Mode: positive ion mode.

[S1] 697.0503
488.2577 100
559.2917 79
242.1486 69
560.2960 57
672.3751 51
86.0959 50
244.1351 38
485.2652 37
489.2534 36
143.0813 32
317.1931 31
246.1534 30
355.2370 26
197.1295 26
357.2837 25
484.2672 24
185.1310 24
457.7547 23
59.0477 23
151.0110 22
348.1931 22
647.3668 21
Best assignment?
Fragments with one fitting formula: 143.0813 C6H11N2O2+, 86.0959 C5H12N+. Often a marker: 86.0959 (leucine or isoleucine immonium); isomers are possible. No confident formula. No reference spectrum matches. tR 5.7 min.

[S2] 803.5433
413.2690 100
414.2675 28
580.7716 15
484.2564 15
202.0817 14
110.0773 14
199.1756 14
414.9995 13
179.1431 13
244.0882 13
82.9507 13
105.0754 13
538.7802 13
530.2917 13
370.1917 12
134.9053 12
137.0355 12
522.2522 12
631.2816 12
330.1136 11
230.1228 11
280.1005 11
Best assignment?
Tentative composition C48H76NaO8+. Much of the strong signal is not assigned to this ion. tR 5.8 min.

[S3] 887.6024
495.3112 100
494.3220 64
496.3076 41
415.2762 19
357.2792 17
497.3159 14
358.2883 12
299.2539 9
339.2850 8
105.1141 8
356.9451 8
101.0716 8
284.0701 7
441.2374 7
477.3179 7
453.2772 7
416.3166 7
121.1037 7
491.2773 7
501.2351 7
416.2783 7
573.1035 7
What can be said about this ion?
Fragments with one fitting formula: 105.1141 C3H13N4+, 101.0716 C4H9N2O+. No confident formula. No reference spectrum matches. tR 6.4 min.

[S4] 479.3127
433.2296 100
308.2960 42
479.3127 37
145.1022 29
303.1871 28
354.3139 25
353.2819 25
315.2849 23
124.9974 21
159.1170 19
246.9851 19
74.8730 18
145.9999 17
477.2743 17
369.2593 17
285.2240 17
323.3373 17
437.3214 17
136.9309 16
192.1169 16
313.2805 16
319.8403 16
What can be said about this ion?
Fragments with one fitting formula: 159.1170 C12H15+. No confident formula. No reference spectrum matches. tR 6.7 min.

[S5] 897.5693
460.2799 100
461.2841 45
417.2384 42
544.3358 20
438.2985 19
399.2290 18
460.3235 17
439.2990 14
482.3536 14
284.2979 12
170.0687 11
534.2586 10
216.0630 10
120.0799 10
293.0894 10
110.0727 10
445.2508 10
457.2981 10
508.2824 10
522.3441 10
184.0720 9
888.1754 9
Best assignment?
Tentative composition C42H88N2NaO12P2+. This ion alone may not settle the call. Confidence 0.78. tR 6.9 min.
Peaks:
  m/z 120.0799 C8H10N+
  m/z 170.0687 C7H10N2O3+•
  m/z 508.2824 C20H48NO9P2+

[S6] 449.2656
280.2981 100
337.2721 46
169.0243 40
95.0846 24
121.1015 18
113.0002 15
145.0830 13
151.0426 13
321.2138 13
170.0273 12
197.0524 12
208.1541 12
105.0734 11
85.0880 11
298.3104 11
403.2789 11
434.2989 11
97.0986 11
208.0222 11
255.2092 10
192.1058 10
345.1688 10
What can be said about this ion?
Tentative composition C22H42O7P+. A better scan would help confirm this. tR 7.3 min.

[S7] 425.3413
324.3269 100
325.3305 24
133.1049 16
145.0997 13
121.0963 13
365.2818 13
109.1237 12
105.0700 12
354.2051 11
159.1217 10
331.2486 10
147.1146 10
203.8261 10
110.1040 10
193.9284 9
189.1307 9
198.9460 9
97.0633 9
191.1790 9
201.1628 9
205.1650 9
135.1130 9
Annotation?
Tentative composition C29H45O2+. Much of the strong signal is not assigned to this ion. tR 7.5 min.

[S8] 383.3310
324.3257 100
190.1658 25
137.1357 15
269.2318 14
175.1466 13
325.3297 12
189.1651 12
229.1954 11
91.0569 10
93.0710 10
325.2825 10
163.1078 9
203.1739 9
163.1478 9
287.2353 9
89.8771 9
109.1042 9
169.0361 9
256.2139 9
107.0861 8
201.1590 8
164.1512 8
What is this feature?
Tentative composition C27H43O+. Much of the strong signal is not assigned to this ion. tR 7.7 min.

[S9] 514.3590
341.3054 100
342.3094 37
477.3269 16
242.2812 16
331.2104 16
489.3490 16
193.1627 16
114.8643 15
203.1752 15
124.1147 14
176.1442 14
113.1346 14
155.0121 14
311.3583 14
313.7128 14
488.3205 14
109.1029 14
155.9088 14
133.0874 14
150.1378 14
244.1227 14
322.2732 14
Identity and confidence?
No confident formula. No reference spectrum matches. tR 7.7 min.

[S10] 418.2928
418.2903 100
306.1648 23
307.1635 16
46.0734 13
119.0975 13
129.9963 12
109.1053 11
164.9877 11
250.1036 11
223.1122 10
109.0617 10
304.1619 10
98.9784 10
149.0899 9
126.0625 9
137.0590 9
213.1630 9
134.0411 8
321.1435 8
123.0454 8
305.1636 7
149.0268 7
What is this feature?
No confident formula. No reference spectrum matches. tR 8.8 min.

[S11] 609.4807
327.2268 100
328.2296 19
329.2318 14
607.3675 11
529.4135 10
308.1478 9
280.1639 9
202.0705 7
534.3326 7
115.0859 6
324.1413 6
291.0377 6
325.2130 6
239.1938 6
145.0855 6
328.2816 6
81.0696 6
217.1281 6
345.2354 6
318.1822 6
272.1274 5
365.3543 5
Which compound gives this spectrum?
Fragments with one fitting formula: 115.0859 C5H11N2O+, 81.0696 C6H9+. No confident formula. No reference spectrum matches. tR 9.2 min.

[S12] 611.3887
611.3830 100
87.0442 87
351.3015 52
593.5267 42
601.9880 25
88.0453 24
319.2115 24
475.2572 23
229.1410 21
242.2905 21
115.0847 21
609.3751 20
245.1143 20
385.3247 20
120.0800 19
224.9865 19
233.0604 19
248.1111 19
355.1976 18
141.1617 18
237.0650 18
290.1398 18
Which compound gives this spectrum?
Fragments with one fitting formula: 120.0800 C8H10N+, 87.0442 C4H7O2+. Often a marker: 120.0800 (phenylalanine immonium); isomers are possible. No confident formula. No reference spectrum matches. tR 9.3 min.

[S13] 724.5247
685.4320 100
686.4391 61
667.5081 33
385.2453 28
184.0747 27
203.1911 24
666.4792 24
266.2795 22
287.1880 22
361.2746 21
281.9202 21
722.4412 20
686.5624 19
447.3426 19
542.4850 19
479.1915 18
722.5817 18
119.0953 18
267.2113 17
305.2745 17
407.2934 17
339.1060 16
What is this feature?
Tentative composition C39H76NNaO7P+. This ion alone may not settle the call. tR 9.3 min.

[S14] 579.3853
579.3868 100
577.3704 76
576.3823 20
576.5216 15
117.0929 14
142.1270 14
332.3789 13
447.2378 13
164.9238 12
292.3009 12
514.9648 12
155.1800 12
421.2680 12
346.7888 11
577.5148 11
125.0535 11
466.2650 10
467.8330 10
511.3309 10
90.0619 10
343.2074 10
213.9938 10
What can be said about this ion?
Fragments with one fitting formula: 155.1800 C11H23+. No confident formula. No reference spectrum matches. tR 9.6 min.

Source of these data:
Organism: Mus musculus
MS platform: maXis
Sample: sex: female; genotype: specific pathogen free; method: extraction methanol-water (1:1); C18 positive ESI; health: healthy; extract: methanol-water (1:1)
Title: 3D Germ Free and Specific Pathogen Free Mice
Tags: mouse
MassIVE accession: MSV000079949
